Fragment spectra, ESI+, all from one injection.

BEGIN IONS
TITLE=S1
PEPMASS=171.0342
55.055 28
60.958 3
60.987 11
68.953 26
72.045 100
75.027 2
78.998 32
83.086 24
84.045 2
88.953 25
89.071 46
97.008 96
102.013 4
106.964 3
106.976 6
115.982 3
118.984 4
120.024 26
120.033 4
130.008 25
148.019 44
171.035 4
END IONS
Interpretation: By mass alone: 55.055 C4H7+. No confident formula. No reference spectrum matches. It comes off at 676 s.

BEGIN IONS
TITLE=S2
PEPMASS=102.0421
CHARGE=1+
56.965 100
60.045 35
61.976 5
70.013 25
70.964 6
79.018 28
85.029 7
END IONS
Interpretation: By mass alone: 60.045 C2H6NO+. No confident formula. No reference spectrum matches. It comes off at 679 s.

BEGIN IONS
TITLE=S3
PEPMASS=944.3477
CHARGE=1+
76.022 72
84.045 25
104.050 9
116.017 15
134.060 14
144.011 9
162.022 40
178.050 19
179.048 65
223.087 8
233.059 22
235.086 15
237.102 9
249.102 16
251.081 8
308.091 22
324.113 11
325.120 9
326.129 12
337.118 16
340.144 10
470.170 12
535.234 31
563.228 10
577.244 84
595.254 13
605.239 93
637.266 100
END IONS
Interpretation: By mass alone: 104.050 C7H6N+, 84.045 C4H6NO+. Often a marker: 84.045 (glutamate or glutamine fragment); isomers are possible. No confident formula. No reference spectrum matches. It comes off at 693 s.

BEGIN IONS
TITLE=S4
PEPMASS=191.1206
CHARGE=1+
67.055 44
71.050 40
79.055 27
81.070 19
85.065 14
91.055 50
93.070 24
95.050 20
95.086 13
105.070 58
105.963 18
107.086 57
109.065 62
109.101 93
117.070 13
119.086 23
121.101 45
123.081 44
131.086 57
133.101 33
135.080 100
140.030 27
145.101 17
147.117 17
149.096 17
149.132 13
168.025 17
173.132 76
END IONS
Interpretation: By mass alone: 85.065 C5H9O+, 71.050 C4H7O+. No confident formula. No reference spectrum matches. It comes off at 656 s.

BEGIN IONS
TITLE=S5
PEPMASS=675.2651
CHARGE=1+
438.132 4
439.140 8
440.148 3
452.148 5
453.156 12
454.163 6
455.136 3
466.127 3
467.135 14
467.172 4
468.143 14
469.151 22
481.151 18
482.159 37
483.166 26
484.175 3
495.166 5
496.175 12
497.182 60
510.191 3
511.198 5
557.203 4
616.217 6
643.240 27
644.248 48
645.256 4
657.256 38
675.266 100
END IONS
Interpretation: Ranked ion formulas (unconfirmed): C34H43O14+ (score 0.59, explains 100%); C35H39N4O10+ (score 0.24, explains 100%). If right, neutral C34H42O14, [M+H]+. Assuming C34H43O14+: peaks explained: 657.256 C34H41O13+, 645.256 C33H41O13+, 643.240 C33H39O13+, 557.203 C29H33O11+, 511.198 C28H31O9+, 497.182 C27H29O9+, 495.166 C27H27O9+, 483.166 C26H27O9+, 481.151 C26H25O9+, 469.151 C25H25O9+, 467.172 C26H27O8+, 467.135 C25H23O9+, 455.136 C24H23O9+, 453.156 C25H25O8+, 439.140 C24H23O8+. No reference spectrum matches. It comes off at 703 s.

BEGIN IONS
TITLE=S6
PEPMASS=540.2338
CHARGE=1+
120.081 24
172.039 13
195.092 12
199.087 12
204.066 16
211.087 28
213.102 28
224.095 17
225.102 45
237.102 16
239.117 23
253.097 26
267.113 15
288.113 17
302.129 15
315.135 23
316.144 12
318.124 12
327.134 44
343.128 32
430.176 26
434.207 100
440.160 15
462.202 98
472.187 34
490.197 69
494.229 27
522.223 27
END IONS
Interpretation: C28H34N3O8+; most likely C28H33N3O8 as [M+H]+. No structure assigned. Estimated probability 0.80. It comes off at 688 s.
Assigned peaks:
- 120.081 = C8H10N+
- 172.039 = C10H6NO2+
- 195.092 = C13H11N2+
- 199.087 = C12H11N2O+
- 204.066 = C11H10NO3+
- 211.087 = C13H11N2O+
- 213.102 = C13H13N2O+
- 224.095 = C14H12N2O+•
- 225.102 = C14H13N2O+
- 237.102 = C15H13N2O+
- 253.097 = C15H13N2O2+
- 288.113 = C18H14N3O+
- 302.129 = C19H16N3O+
- 315.135 = C17H19N2O4+
- 316.144 = C17H20N2O4+•
- 318.124 = C19H16N3O2+
- 327.134 = C18H19N2O4+
- 343.128 = C15H21NO8+•
- 430.176 = C25H24N3O4+
- 434.207 = C22H30N2O7+•
- 440.160 = C26H22N3O4+
- 462.202 = C26H28N3O5+ (C2H6O3 lost)
- 472.187 = C27H26N3O5+ (CH8O3 lost)
- 490.197 = C27H28N3O6+ (CH6O2 lost)
- 494.229 = C27H32N3O6+ (CH2O2 lost)

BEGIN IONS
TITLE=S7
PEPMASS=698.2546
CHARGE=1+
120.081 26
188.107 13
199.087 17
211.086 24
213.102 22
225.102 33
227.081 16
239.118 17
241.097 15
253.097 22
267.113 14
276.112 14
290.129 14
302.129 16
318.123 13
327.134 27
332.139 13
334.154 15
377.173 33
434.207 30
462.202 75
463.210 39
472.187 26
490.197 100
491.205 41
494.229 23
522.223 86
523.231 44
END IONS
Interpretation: By mass alone: 120.081 C8H10N+. Often a marker: 120.081 (phenylalanine immonium); isomers are possible. No confident formula. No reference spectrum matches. It comes off at 669 s.

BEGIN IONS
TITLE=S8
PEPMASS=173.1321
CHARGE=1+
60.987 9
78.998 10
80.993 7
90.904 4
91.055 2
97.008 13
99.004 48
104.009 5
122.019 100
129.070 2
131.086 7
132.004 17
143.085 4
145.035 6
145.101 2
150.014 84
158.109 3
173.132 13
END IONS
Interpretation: Best ion formula, uncertain: C13H17+. Another ion of the same compound would help confirm this. Some main peaks are unassigned, so the spectrum may be mixed. It comes off at 657 s.

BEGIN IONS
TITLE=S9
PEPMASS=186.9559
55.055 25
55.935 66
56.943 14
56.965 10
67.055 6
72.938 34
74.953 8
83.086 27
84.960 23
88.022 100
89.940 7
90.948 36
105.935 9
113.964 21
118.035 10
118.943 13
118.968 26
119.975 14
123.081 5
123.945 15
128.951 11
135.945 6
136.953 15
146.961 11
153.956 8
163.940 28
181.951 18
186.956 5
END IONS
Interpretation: Reads as inorganic or metal-containing ion. Estimated probability 0.80. It comes off at 674 s.

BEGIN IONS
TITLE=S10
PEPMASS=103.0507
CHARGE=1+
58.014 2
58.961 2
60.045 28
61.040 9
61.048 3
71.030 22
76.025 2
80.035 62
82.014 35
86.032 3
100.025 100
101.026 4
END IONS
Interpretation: Mass differences fit HNCO to 60.045. By mass alone: 60.045 C2H6NO+. No confident formula. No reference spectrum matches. It comes off at 675 s.

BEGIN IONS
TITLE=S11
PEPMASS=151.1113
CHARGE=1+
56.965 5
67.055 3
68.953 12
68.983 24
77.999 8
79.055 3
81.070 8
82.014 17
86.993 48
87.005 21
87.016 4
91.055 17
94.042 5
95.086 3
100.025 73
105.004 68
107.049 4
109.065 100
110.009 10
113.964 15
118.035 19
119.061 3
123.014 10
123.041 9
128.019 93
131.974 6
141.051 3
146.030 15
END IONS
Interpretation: The ion is C10H15O+. May be an in-source fragment. Some main peaks are unassigned, so the spectrum may be mixed. It comes off at 697 s.

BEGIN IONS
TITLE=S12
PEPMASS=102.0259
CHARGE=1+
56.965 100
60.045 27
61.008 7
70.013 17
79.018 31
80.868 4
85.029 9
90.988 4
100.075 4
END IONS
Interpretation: No confident formula. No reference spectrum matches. It comes off at 679 s.

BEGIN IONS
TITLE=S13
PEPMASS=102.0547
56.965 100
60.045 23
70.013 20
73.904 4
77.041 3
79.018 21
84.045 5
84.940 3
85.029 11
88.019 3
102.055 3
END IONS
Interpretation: Best ion formula, uncertain: C4H8NO2+. Some main peaks are unassigned, so the spectrum may be mixed. It comes off at 664 s.

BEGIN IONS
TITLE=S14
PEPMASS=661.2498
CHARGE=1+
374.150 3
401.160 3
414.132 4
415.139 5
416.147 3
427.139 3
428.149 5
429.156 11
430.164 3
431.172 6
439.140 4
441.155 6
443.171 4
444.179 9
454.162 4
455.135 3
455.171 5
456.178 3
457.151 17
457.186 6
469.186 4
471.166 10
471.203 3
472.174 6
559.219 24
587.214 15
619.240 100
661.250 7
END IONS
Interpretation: Ranked ion formulas (unconfirmed): C33H41O14+ (score 0.70, explains 100%). If right, neutral C33H40O14, [M+H]+. Assuming C33H41O14+: fragment formulas: 619.240 C31H39O13+, 587.214 C30H35O12+, 559.219 C29H35O11+, 471.166 C25H27O9+, 457.186 C25H29O8+, 457.151 C24H25O9+, 455.171 C25H27O8+, 441.155 C24H25O8+, 431.172 C23H27O8+, 429.156 C23H25O8+, 415.139 C22H23O8+. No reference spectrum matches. It comes off at 679 s.

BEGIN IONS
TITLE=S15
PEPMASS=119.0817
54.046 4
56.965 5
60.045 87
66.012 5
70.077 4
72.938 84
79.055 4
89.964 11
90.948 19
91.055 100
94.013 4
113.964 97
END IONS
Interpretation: Best ion formula, uncertain: C4H11N2O2+. Some main peaks are unassigned, so the spectrum may be mixed. It comes off at 688 s.

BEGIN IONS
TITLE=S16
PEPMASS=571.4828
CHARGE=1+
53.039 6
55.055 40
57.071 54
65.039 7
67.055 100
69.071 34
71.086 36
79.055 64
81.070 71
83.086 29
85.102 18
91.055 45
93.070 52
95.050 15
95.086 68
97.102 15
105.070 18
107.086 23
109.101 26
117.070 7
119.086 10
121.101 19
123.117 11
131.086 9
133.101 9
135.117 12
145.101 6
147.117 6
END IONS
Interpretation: By mass alone: 147.117 C11H15+, 145.101 C11H13+, 135.117 C10H15+, 133.101 C10H13+, 131.086 C10H11+, 123.117 C9H15+, 121.101 C9H13+, 119.086 C9H11+, 117.070 C9H9+, 109.101 C8H13+, 107.086 C8H11+, 105.070 C8H9+, 97.102 C7H13+, 95.086 C7H11+, 95.050 C6H7O+, 93.070 C7H9+, 91.055 C7H7+, 85.102 C6H13+, 83.086 C6H11+, 81.070 C6H9+, 79.055 C6H7+, 71.086 C5H11+, 69.071 C5H9+, 67.055 C5H7+, 65.039 C5H5+, 57.071 C4H9+, 55.055 C4H7+, 53.039 C4H5+. Often a marker: 91.055 (benzyl or tropylium); isomers are possible. Ranked ion formulas (unconfirmed): C34H68O4P+ (score 0.13, explains 100%). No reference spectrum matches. It comes off at 683 s.

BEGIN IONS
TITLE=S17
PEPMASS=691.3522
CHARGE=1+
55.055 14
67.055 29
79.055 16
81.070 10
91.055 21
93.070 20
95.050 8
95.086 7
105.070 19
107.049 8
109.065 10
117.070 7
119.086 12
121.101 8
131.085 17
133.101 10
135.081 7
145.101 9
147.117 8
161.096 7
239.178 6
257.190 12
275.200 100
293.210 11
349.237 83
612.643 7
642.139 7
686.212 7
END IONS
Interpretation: Best ion formula, uncertain: C33H55O15+. It comes off at 657 s.

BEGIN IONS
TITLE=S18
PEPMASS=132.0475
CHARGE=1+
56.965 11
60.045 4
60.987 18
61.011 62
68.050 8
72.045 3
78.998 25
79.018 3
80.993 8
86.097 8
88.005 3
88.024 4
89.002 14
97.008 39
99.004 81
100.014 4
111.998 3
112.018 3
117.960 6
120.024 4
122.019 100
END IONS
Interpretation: By mass alone: 68.050 C4H6N+. No confident formula. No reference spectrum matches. It comes off at 665 s.

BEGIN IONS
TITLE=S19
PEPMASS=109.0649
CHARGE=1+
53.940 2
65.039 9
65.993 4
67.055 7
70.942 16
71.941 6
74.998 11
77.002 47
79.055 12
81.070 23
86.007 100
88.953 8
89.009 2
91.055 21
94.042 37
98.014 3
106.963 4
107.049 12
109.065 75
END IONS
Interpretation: C7H9O+; most likely C7H8O as [M+H]+. No structure assigned. It comes off at 697 s.

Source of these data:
Organism: Arabidopsis thaliana
Mass spectrometer: Q Exactive
Setting: ambient light
Extract: methanol-water (1:1)
Treatment: wounding
Time: 3 h after wounding
Method: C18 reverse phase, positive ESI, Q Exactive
Genotype: sulfotransferase 2a mutant
Material: leaves
Study: Athaliana WT mutant 0-6h positive mode
Repository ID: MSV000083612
